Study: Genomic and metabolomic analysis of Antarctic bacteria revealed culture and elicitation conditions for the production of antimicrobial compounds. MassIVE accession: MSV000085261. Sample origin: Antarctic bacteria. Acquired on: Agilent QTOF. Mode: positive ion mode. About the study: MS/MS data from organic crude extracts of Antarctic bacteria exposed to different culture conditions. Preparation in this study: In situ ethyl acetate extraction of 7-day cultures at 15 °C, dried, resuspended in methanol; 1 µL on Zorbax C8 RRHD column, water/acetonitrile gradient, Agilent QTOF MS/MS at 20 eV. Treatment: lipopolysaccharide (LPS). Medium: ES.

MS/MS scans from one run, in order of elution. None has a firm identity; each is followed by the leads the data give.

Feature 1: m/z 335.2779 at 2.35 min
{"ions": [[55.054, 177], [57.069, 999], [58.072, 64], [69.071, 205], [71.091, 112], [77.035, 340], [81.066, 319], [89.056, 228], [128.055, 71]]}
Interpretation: Tentatively 2-[2-[2-(2-decoxyethoxy)ethoxy]ethoxy]ethanol, CCCCCCCCCCOCCOCCOCCOCCO or a related isomer (C18H38O5, [M+H]+). A better scan would help confirm this.
Possible structures for C18H38O5 [M+H]+ (probability): 50% 2-[2-[2-(2-decoxyethoxy)ethoxy]ethoxy]ethanol, CCCCCCCCCCOCCOCCOCCOCCO; 50% none of these
Assigned peaks: 55.054 C4H7+; 57.069 C4H9+; 69.071 C5H9+

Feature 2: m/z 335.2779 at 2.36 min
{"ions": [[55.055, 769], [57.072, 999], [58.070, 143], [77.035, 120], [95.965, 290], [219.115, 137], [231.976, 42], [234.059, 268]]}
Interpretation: Composition C18H39O5+; not identified further. A better scan would help confirm this. Some main peaks are unassigned, so the spectrum may be mixed.

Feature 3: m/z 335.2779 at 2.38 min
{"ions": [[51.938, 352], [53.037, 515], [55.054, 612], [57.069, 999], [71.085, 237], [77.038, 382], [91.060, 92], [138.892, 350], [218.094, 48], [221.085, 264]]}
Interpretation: Likely formula C18H38O5 ([M+H]+, ion C18H39O5+). Likely class: Organooxygen compounds. A better scan would help confirm this.
Possible structures for C18H38O5 [M+H]+ (probability): 42% 2-[2-[2-(2-decoxyethoxy)ethoxy]ethoxy]ethanol, CCCCCCCCCCOCCOCCOCCOCCO; 5% 2-[2-[2-[2-(3-methylnonoxy)ethoxy]ethoxy]ethoxy]ethanol, CCCCCCC(C)CCOCCOCCOCCOCCO; 53% none of these
Assigned peaks: 53.037 C4H5+; 55.054 C4H7+; 57.069 C4H9+; 71.085 C5H11+; 77.038 C6H5+

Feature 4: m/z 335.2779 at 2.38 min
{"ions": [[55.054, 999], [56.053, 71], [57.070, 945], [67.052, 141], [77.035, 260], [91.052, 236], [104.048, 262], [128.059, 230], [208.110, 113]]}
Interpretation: Likely formula C18H38O5 ([M+H]+, ion C18H39O5+). Likely class: Organooxygen compounds. A better scan would help confirm this.
Possible structures for C18H38O5 [M+H]+ (probability): 42% 2-[2-[2-(2-decoxyethoxy)ethoxy]ethoxy]ethanol, CCCCCCCCCCOCCOCCOCCOCCO; 5% 2-[2-[2-[2-(3-methylnonoxy)ethoxy]ethoxy]ethoxy]ethanol, CCCCCCC(C)CCOCCOCCOCCOCCO; 53% none of these
Assigned peaks: 55.054 C4H7+; 57.070 C4H9+; 91.052 C7H7+

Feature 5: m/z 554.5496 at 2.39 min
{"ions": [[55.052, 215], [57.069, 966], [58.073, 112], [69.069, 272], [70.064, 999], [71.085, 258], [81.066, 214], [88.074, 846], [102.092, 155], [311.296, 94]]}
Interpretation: Ion formula probably C35H72NO3+.
Assigned peaks: 57.069 C4H9+; 69.069 C5H9+; 71.085 C5H11+; 311.296 C20H39O2+

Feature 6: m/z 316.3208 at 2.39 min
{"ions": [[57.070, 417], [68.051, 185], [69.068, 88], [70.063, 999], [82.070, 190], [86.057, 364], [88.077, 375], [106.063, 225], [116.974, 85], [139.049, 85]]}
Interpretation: Composition C19H42NO2+; not identified further. A better scan would help confirm this. Some main peaks are unassigned, so the spectrum may be mixed.

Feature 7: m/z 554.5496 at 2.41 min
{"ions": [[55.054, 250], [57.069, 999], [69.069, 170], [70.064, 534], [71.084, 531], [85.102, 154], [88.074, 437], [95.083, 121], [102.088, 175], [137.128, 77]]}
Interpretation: Ion formula probably C35H72NO3+.
Assigned peaks: 55.054 C4H7+; 57.069 C4H9+; 69.069 C5H9+; 71.084 C5H11+; 85.102 C6H13+

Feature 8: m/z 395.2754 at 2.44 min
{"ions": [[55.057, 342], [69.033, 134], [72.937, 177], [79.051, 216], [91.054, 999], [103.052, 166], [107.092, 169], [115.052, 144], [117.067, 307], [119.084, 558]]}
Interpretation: Ion formula probably C23H39O5+. A better scan would help confirm this.
Possible structures for C23H38O5 [M+H]+ (probability): 26% Gemeprost, CCCCC(C)(C)C(O)C=CC1C(O)CC(=O)C1CCCCC=CC(=O)OC; 74% none of these
Assigned peaks: 69.033 C4H5O+; 91.054 C7H7+; 103.052 C8H7+; 115.052 C9H7+; 119.084 C9H11+

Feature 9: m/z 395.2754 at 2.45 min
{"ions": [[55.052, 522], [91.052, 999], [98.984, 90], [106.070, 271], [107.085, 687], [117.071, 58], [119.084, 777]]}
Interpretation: Ion formula probably C23H39O5+. A better scan would help confirm this.
Possible structures for C23H38O5 [M+H]+ (probability): 26% Gemeprost, CCCCC(C)(C)C(O)C=CC1C(O)CC(=O)C1CCCCC=CC(=O)OC; 74% none of these
Assigned peaks: 91.052 C7H7+; 107.085 C8H11+; 117.071 C9H9+; 119.084 C9H11+

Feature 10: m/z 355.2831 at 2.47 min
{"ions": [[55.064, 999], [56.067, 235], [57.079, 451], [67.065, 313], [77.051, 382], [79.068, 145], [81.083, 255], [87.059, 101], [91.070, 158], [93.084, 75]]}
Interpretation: Composition C21H39O4+; not identified further. A better scan would help confirm this. Some main peaks are unassigned, so the spectrum may be mixed.

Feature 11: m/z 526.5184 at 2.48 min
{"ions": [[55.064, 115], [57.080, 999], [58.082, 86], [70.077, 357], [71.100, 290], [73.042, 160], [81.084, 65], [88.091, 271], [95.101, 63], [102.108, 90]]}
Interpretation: Composition C33H68NO3+; not identified further. A better scan would help confirm this. Some main peaks are unassigned, so the spectrum may be mixed.

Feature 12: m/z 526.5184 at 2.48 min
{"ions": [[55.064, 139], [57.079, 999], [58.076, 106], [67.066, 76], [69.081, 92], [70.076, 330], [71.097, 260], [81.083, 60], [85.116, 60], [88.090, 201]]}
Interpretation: Composition C33H68NO3+; not identified further. A better scan would help confirm this. Some main peaks are unassigned, so the spectrum may be mixed.

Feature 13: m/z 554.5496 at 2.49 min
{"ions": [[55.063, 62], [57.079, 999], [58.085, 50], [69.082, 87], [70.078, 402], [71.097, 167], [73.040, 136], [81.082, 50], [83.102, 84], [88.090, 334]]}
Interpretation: Ion formula probably C35H72NO3+. A better scan would help confirm this. Some main peaks are unassigned, so the spectrum may be mixed.

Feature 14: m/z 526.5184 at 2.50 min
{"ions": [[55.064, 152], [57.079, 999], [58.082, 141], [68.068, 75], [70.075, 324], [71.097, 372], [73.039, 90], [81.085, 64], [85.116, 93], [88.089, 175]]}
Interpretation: Composition C33H68NO3+; not identified further. A better scan would help confirm this. Some main peaks are unassigned, so the spectrum may be mixed.

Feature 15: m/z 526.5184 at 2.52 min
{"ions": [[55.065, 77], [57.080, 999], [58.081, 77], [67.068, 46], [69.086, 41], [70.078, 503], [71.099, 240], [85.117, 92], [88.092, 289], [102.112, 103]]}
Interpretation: Composition C33H68NO3+; not identified further. A better scan would help confirm this. Some main peaks are unassigned, so the spectrum may be mixed.

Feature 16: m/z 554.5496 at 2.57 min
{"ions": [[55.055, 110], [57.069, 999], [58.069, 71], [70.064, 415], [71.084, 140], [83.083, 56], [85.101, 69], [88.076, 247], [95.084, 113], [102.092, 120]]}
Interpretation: Ion formula probably C35H72NO3+.
Assigned peaks: 55.055 C4H7+; 57.069 C4H9+; 71.084 C5H11+; 85.101 C6H13+; 95.084 C7H11+

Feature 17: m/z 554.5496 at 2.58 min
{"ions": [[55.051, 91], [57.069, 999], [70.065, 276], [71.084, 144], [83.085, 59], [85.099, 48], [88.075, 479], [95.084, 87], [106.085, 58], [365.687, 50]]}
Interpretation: Ion formula probably C35H72NO3+.
Assigned peaks: 57.069 C4H9+; 71.084 C5H11+; 83.085 C6H11+; 85.099 C6H13+; 95.084 C7H11+

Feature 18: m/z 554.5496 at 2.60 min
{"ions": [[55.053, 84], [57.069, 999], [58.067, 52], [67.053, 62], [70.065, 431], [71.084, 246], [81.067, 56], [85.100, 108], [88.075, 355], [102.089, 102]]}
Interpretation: Ion formula probably C35H72NO3+.
Assigned peaks: 55.053 C4H7+; 57.069 C4H9+; 67.053 C5H7+; 71.084 C5H11+; 85.100 C6H13+

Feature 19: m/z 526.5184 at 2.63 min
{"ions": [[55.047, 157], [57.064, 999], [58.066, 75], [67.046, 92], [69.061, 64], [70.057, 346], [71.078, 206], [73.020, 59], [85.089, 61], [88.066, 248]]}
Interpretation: Composition C33H68NO3+; not identified further. A better scan would help confirm this. Some main peaks are unassigned, so the spectrum may be mixed.

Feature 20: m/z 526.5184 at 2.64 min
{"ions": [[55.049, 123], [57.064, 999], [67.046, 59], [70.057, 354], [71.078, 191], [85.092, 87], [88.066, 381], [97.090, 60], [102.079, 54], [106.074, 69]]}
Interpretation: Composition C33H68NO3+; not identified further. A better scan would help confirm this. Some main peaks are unassigned, so the spectrum may be mixed.

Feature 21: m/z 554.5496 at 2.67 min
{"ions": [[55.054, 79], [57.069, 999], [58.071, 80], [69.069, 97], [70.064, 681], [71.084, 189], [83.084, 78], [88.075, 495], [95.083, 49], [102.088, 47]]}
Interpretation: Ion formula probably C35H72NO3+.
Assigned peaks: 55.054 C4H7+; 57.069 C4H9+; 69.069 C5H9+; 71.084 C5H11+; 83.084 C6H11+

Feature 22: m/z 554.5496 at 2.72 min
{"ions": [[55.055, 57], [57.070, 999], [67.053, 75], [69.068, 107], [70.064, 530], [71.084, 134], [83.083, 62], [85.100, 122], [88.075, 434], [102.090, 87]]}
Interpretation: Ion formula probably C35H72NO3+.
Assigned peaks: 55.055 C4H7+; 57.070 C4H9+; 67.053 C5H7+; 71.084 C5H11+; 85.100 C6H13+

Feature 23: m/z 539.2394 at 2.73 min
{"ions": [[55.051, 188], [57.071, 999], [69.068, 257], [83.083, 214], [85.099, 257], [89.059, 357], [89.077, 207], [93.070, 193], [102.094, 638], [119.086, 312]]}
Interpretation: By mass alone: 119.086 C9H11+, 89.059 C4H9O2+, 57.071 C4H9+. Possible markers: 89.059 (polyethylene glycol unit). No formula scored well. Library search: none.

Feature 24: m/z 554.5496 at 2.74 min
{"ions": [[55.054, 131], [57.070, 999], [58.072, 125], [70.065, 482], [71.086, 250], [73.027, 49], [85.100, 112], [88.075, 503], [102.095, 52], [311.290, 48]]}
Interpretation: Ion formula probably C35H72NO3+.
Assigned peaks: 55.054 C4H7+; 57.070 C4H9+; 71.086 C5H11+; 73.027 C3H5O2+; 85.100 C6H13+

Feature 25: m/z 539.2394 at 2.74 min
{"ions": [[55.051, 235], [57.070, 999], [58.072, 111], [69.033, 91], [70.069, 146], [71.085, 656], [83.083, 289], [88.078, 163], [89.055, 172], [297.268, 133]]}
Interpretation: By mass alone: 71.085 C5H11+, 57.070 C4H9+. Candidate ion formulas, none certain: C34H35O6+, score 0.24. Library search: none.

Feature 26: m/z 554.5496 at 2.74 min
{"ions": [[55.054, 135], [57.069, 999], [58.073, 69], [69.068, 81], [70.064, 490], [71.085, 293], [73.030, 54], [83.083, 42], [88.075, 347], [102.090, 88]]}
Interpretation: Ion formula probably C35H72NO3+.
Assigned peaks: 55.054 C4H7+; 57.069 C4H9+; 69.068 C5H9+; 71.085 C5H11+; 73.030 C3H5O2+

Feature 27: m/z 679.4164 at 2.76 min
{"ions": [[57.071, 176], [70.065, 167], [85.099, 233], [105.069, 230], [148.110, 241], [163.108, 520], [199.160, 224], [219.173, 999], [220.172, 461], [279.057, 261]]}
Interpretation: By mass alone: 70.065 C4H8N+. Possible markers: 70.065 (proline immonium). No formula scored well. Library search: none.

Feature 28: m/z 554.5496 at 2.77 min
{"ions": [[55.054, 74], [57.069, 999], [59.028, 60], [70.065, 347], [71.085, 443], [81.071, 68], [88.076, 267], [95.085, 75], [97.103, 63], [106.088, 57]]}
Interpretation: Ion formula probably C35H72NO3+.
Assigned peaks: 55.054 C4H7+; 57.069 C4H9+; 71.085 C5H11+; 81.071 C6H9+; 95.085 C7H11+

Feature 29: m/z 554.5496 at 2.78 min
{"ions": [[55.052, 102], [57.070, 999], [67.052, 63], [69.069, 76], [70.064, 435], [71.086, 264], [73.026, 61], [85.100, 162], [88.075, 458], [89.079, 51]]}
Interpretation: Ion formula probably C35H72NO3+.
Assigned peaks: 55.052 C4H7+; 57.070 C4H9+; 69.069 C5H9+; 71.086 C5H11+; 85.100 C6H13+

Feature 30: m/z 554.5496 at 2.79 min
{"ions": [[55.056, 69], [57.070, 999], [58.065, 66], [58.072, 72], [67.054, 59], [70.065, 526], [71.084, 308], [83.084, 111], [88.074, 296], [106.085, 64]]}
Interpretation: Ion formula probably C35H72NO3+.
Assigned peaks: 55.056 C4H7+; 57.070 C4H9+; 67.054 C5H7+; 71.084 C5H11+; 83.084 C6H11+
